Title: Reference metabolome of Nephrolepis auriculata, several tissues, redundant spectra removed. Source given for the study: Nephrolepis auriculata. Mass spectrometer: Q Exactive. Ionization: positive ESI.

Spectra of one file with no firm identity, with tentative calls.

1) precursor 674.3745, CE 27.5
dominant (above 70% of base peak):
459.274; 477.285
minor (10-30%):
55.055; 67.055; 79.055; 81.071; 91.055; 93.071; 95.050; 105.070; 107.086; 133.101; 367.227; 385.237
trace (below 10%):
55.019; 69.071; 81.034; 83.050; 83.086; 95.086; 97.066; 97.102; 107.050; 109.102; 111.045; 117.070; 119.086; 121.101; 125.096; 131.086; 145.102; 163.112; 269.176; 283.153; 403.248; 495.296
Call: C33H56NO13+; most likely C33H52O13 as [M+NH4]+. No structure assigned. (p = 0.75).
Annotated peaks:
  55.019 C3H3O+
  55.055 C4H7+
  67.055 C5H7+
  69.071 C5H9+
  79.055 C6H7+
  81.034 C5H5O+
  81.071 C6H9+
  83.050 C5H7O+
  83.086 C6H11+
  91.055 C7H7+
  93.071 C7H9+
  95.050 C6H7O+
  95.086 C7H11+
  97.066 C6H9O+
  97.102 C7H13+
  105.070 C8H9+
  107.050 C7H7O+
  107.086 C8H11+
  109.102 C8H13+
  111.045 C6H7O2+
  117.070 C9H9+
  119.086 C9H11+
  121.101 C9H13+
  125.096 C8H13O+
  131.086 C10H11+
  133.101 C10H13+
  145.102 C11H13+
  163.112 C11H15O+
  269.176 C15H25O4+
  477.285 C27H41O7+ (loss of C6H15NO6)
  495.296 C27H43O8+ (loss of C6H13NO5)

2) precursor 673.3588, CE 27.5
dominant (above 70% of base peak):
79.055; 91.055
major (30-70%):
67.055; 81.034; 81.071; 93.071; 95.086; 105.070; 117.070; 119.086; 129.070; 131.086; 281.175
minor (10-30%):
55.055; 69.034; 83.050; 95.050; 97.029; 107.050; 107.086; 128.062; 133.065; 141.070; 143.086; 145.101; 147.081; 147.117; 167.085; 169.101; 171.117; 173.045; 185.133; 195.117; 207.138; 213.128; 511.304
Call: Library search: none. No confident formula. Low-mass fragments fit 173.045 C7H9O5+, 147.117 C11H15+, 147.081 C10H11O+, 145.101 C11H13+, 143.086 C11H11+, 141.070 C11H9+, 133.065 C9H9O+, 131.086 C10H11+, 129.070 C10H9+, 119.086 C9H11+, 117.070 C9H9+, 107.086 C8H11+, 107.050 C7H7O+, 105.070 C8H9+, 97.029 C5H5O2+, 95.086 C7H11+, 95.050 C6H7O+, 93.071 C7H9+, 91.055 C7H7+, 83.050 C5H7O+, 81.071 C6H9+. Often a marker: 91.055 (benzyl or tropylium); isomers are possible.

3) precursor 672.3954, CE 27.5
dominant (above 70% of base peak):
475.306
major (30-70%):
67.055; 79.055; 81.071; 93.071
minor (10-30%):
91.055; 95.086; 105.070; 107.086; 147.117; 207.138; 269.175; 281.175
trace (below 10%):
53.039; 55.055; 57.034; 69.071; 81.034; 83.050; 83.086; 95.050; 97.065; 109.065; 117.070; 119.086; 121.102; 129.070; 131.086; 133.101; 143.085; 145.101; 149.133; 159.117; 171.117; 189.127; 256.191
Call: C34H58NO12+; most likely C34H54O12 as [M+NH4]+. No structure assigned. (p = 0.87).
Annotated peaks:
  55.055 C4H7+
  57.034 C3H5O+
  67.055 C5H7+
  69.071 C5H9+
  79.055 C6H7+
  81.071 C6H9+
  83.050 C5H7O+
  83.086 C6H11+
  91.055 C7H7+
  93.071 C7H9+
  95.050 C6H7O+
  95.086 C7H11+
  97.065 C6H9O+
  105.070 C8H9+
  107.086 C8H11+
  117.070 C9H9+
  119.086 C9H11+
  121.102 C9H13+
  129.070 C10H9+
  133.101 C10H13+
  145.101 C11H13+
  147.117 C11H15+
  149.133 C11H17+
  171.117 C13H15+
  207.138 C13H19O2+
  256.191 C14H26NO3+
  269.175 C15H25O4+
  281.175 C16H25O4+
  475.306 C28H43O6+ (loss of C6H15NO6)

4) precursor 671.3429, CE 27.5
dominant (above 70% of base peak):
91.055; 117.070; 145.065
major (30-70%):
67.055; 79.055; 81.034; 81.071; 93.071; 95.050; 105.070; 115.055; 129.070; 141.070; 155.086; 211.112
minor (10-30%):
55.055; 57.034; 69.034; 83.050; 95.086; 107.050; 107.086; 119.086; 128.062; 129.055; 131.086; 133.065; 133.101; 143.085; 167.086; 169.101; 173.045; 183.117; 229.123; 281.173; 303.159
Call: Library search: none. No confident formula. Low-mass fragments fit 173.045 C7H9O5+, 155.086 C12H11+, 145.065 C10H9O+, 141.070 C11H9+, 133.101 C10H13+, 131.086 C10H11+, 129.070 C10H9+, 129.055 C6H9O3+, 119.086 C9H11+, 117.070 C9H9+, 115.055 C9H7+, 107.086 C8H11+, 107.050 C7H7O+, 105.070 C8H9+, 95.086 C7H11+, 95.050 C6H7O+, 93.071 C7H9+, 91.055 C7H7+, 83.050 C5H7O+, 81.071 C6H9+, 79.055 C6H7+. Often a marker: 91.055 (benzyl or tropylium); isomers are possible.

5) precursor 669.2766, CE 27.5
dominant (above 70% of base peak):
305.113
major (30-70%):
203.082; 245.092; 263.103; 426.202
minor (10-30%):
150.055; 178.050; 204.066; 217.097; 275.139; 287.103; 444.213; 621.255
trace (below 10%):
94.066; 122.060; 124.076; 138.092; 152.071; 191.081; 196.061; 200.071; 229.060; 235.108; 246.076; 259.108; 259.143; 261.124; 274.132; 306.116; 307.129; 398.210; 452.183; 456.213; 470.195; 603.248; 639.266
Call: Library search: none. No confident formula. Low-mass fragments fit 152.071 C8H10NO2+, 138.092 C8H12NO+, 124.076 C7H10NO+, 122.060 C7H8NO+.

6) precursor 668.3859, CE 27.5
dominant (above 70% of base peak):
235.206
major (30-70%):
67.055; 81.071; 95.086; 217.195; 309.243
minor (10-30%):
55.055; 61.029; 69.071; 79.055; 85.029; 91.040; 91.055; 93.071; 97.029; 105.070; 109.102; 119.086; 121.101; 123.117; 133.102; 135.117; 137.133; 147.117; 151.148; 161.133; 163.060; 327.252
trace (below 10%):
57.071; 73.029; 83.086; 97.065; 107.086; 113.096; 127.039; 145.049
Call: Best ion formula, uncertain: C31H58NO14+.
Annotated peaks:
  55.055 C4H7+
  57.071 C4H9+
  61.029 C2H5O2+
  67.055 C5H7+
  69.071 C5H9+
  73.029 C3H5O2+
  79.055 C6H7+
  81.071 C6H9+
  83.086 C6H11+
  85.029 C4H5O2+
  91.040 C3H7O3+
  91.055 C7H7+
  93.071 C7H9+
  95.086 C7H11+
  97.029 C5H5O2+
  97.065 C6H9O+
  105.070 C8H9+
  107.086 C8H11+
  109.102 C8H13+
  113.096 C7H13O+
  119.086 C9H11+
  121.101 C9H13+
  123.117 C9H15+
  127.039 C6H7O3+
  133.102 C10H13+
  135.117 C10H15+
  137.133 C10H17+
  145.049 C6H9O4+
  147.117 C11H15+
  151.148 C11H19+
  161.133 C12H17+
  163.060 C6H11O5+
  217.195 C16H25+
  235.206 C16H27O+
  309.243 C19H33O3+

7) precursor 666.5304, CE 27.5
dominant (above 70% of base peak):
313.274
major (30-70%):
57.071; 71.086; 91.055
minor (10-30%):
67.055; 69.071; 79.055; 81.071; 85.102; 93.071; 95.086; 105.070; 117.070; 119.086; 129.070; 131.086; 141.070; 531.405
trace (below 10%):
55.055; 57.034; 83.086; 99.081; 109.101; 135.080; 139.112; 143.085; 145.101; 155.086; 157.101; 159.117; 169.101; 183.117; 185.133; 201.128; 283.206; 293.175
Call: Best ion formula, uncertain: C39H72NO7+.
Annotated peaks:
  55.055 C4H7+
  57.034 C3H5O+
  57.071 C4H9+
  67.055 C5H7+
  69.071 C5H9+
  71.086 C5H11+
  79.055 C6H7+
  81.071 C6H9+
  83.086 C6H11+
  85.102 C6H13+
  91.055 C7H7+
  93.071 C7H9+
  95.086 C7H11+
  99.081 C6H11O+
  105.070 C8H9+
  109.101 C8H13+
  117.070 C9H9+
  119.086 C9H11+
  129.070 C10H9+
  131.086 C10H11+
  135.080 C9H11O+
  139.112 C9H15O+
  141.070 C11H9+
  143.085 C11H11+
  145.101 C11H13+
  155.086 C12H11+
  157.101 C12H13+
  159.117 C12H15+
  169.101 C13H13+
  183.117 C14H15+
  185.133 C14H17+
  201.128 C14H17O+
  283.206 C20H27O+
  293.175 C17H25O4+
  313.274 C19H37O3+

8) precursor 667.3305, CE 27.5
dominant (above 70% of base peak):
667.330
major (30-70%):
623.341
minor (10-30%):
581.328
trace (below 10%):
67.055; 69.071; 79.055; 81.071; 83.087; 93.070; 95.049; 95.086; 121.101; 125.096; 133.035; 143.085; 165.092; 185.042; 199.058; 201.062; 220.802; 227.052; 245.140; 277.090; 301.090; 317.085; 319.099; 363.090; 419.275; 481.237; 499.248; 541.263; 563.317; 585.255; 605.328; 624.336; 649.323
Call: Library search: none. No confident formula. Low-mass fragments fit 81.071 C6H9+.

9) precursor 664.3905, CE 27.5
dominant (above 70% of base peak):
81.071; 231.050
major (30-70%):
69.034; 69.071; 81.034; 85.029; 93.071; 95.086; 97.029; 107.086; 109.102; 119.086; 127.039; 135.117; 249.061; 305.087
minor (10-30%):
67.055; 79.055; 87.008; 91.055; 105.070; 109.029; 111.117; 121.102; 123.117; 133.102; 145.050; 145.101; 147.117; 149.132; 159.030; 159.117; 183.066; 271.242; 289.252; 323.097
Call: Best ion formula, uncertain: C32H58NO13+. (p = 0.80).
Annotated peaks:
  67.055 C5H7+
  69.034 C4H5O+
  69.071 C5H9+
  79.055 C6H7+
  81.034 C5H5O+
  81.071 C6H9+
  85.029 C4H5O2+
  87.008 C3H3O3+
  91.055 C7H7+
  93.071 C7H9+
  95.086 C7H11+
  97.029 C5H5O2+
  105.070 C8H9+
  107.086 C8H11+
  109.029 C6H5O2+
  109.102 C8H13+
  111.117 C8H15+
  119.086 C9H11+
  121.102 C9H13+
  123.117 C9H15+
  127.039 C6H7O3+
  133.102 C10H13+
  135.117 C10H15+
  145.050 C6H9O4+
  145.101 C11H13+
  147.117 C11H15+
  149.132 C11H17+
  159.030 C6H7O5+
  159.117 C12H15+
  183.066 C9H11O4+
  231.050 C9H11O7+
  249.061 C9H13O8+
  271.242 C20H31+
  305.087 C12H17O9+
  323.097 C12H19O10+

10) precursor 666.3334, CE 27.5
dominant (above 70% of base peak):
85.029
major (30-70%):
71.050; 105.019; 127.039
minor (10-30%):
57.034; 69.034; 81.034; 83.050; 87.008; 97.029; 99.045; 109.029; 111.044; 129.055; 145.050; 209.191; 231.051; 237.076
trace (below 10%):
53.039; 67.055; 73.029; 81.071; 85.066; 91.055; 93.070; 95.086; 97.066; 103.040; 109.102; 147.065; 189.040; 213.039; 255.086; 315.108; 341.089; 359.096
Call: Best ion formula, uncertain: C30H52NO15+. (p = 0.70).
Annotated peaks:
  53.039 C4H5+
  57.034 C3H5O+
  67.055 C5H7+
  69.034 C4H5O+
  71.050 C4H7O+
  73.029 C3H5O2+
  81.034 C5H5O+
  81.071 C6H9+
  83.050 C5H7O+
  85.029 C4H5O2+
  85.066 C5H9O+
  87.008 C3H3O3+
  91.055 C7H7+
  93.070 C7H9+
  95.086 C7H11+
  97.029 C5H5O2+
  97.066 C6H9O+
  99.045 C5H7O2+
  103.040 C4H7O3+
  105.019 C3H5O4+
  109.029 C6H5O2+
  109.102 C8H13+
  111.044 C6H7O2+
  127.039 C6H7O3+
  129.055 C6H9O3+
  145.050 C6H9O4+
  147.065 C6H11O4+
  189.040 C7H9O6+
  209.191 C14H25O+
  213.039 C9H9O6+
  231.051 C9H11O7+
  237.076 C12H13O5+
  315.108 C14H19O8+
  341.089 C15H17O9+

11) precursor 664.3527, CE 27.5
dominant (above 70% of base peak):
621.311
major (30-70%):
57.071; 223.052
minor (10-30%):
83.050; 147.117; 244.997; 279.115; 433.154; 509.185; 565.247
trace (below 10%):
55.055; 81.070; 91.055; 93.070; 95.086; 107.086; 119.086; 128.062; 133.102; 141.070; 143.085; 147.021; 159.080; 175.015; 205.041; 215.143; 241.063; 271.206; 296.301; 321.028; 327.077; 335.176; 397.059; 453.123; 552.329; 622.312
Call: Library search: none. No confident formula. Low-mass fragments fit 147.117 C11H15+, 91.055 C7H7+.

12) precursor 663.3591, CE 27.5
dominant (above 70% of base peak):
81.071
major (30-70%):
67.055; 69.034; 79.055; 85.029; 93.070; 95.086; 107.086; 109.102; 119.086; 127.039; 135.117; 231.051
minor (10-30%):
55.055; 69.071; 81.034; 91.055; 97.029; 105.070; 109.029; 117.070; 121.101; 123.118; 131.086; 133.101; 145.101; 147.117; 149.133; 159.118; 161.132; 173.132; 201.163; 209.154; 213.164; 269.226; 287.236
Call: Best ion formula, uncertain: C32H55O14+. (p = 0.78).
Annotated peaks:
  55.055 C4H7+
  67.055 C5H7+
  69.034 C4H5O+
  69.071 C5H9+
  79.055 C6H7+
  81.034 C5H5O+
  81.071 C6H9+
  85.029 C4H5O2+
  91.055 C7H7+
  93.070 C7H9+
  95.086 C7H11+
  97.029 C5H5O2+
  105.070 C8H9+
  107.086 C8H11+
  109.029 C6H5O2+
  109.102 C8H13+
  117.070 C9H9+
  119.086 C9H11+
  121.101 C9H13+
  123.118 C9H15+
  127.039 C6H7O3+
  131.086 C10H11+
  133.101 C10H13+
  135.117 C10H15+
  145.101 C11H13+
  147.117 C11H15+
  149.133 C11H17+
  159.118 C12H15+
  161.132 C12H17+
  173.132 C13H17+
  201.163 C15H21+
  209.154 C13H21O2+
  213.164 C16H21+
  231.051 C9H11O7+

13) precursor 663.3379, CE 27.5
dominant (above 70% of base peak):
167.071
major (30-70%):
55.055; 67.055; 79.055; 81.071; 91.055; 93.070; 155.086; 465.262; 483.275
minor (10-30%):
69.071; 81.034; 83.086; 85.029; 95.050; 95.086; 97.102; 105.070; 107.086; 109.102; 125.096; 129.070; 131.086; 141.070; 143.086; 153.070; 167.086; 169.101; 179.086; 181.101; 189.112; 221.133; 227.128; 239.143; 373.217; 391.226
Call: Best ion formula, uncertain: C35H51O12+. (p = 0.53).
Annotated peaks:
  55.055 C4H7+
  67.055 C5H7+
  69.071 C5H9+
  79.055 C6H7+
  81.034 C5H5O+
  81.071 C6H9+
  83.086 C6H11+
  85.029 C4H5O2+
  91.055 C7H7+
  93.070 C7H9+
  95.050 C6H7O+
  95.086 C7H11+
  97.102 C7H13+
  105.070 C8H9+
  107.086 C8H11+
  109.102 C8H13+
  125.096 C8H13O+
  129.070 C10H9+
  131.086 C10H11+
  141.070 C11H9+
  143.086 C11H11+
  153.070 C12H9+
  155.086 C12H11+
  167.071 C9H11O3+
  167.086 C13H11+
  169.101 C13H13+
  179.086 C14H11+
  181.101 C14H13+
  189.112 C9H17O4+
  221.133 C17H17+
  227.128 C12H19O4+
  239.143 C17H19O+
  483.275 C29H39O6+ (loss of C6H12O6)

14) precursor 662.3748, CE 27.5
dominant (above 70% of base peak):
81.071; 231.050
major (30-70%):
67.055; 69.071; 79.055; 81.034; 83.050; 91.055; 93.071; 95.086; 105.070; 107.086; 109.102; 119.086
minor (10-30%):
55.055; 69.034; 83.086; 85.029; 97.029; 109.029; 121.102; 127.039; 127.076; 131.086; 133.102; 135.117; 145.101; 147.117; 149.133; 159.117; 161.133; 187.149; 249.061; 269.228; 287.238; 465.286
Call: Best ion formula, uncertain: C32H56NO13+. (p = 0.57).
Annotated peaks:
  55.055 C4H7+
  67.055 C5H7+
  69.034 C4H5O+
  69.071 C5H9+
  79.055 C6H7+
  81.034 C5H5O+
  81.071 C6H9+
  83.050 C5H7O+
  83.086 C6H11+
  85.029 C4H5O2+
  91.055 C7H7+
  93.071 C7H9+
  95.086 C7H11+
  97.029 C5H5O2+
  105.070 C8H9+
  107.086 C8H11+
  109.029 C6H5O2+
  109.102 C8H13+
  119.086 C9H11+
  121.102 C9H13+
  127.039 C6H7O3+
  127.076 C7H11O2+
  131.086 C10H11+
  133.102 C10H13+
  135.117 C10H15+
  145.101 C11H13+
  147.117 C11H15+
  149.133 C11H17+
  159.117 C12H15+
  161.133 C12H17+
  187.149 C14H19+
  231.050 C9H11O7+
  249.061 C9H13O8+
  269.228 C20H29+
  287.238 C20H31O+
  465.286 C26H41O7+ (loss of C6H15NO6)

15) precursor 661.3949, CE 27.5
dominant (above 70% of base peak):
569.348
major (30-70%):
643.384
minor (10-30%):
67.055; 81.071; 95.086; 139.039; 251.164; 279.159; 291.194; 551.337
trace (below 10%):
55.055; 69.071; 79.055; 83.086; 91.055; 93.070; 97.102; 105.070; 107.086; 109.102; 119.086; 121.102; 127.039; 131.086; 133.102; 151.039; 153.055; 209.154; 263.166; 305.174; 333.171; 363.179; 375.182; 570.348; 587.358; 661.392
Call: Best ion formula, uncertain: C37H57O10+. (p = 0.83).
Annotated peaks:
  55.055 C4H7+
  67.055 C5H7+
  69.071 C5H9+
  79.055 C6H7+
  81.071 C6H9+
  83.086 C6H11+
  91.055 C7H7+
  93.070 C7H9+
  95.086 C7H11+
  105.070 C8H9+
  107.086 C8H11+
  109.102 C8H13+
  119.086 C9H11+
  121.102 C9H13+
  127.039 C6H7O3+
  131.086 C10H11+
  139.039 C7H7O3+
  151.039 C8H7O3+
  153.055 C8H9O3+
  209.154 C13H21O2+
  251.164 C15H23O3+
  263.166 C16H23O3+
  279.159 C16H23O4+
  375.182 C21H27O6+
  551.337 C34H47O6+ (loss of C3H10O4)
  569.348 C34H49O7+ (loss of C3H8O3)
  587.358 C34H51O8+ (loss of C3H6O2)
  661.392 C37H57O10+ (precursor)

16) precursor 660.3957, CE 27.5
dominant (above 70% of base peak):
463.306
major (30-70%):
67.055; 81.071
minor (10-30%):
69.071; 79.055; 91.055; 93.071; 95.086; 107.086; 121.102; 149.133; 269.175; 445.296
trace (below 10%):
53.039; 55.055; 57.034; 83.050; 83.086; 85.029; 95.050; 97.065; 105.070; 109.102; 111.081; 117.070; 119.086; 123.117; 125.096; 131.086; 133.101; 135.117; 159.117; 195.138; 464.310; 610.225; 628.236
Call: C33H58NO12+; most likely C33H54O12 as [M+NH4]+. No structure assigned. (p = 0.81).
Annotated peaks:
  55.055 C4H7+
  57.034 C3H5O+
  67.055 C5H7+
  69.071 C5H9+
  79.055 C6H7+
  81.071 C6H9+
  83.086 C6H11+
  91.055 C7H7+
  93.071 C7H9+
  95.086 C7H11+
  97.065 C6H9O+
  105.070 C8H9+
  107.086 C8H11+
  117.070 C9H9+
  121.102 C9H13+
  131.086 C10H11+
  133.101 C10H13+
  135.117 C10H15+
  149.133 C11H17+
  159.117 C12H15+
  195.138 C12H19O2+
  269.175 C15H25O4+
  463.306 C27H43O6+ (loss of C6H15NO6)
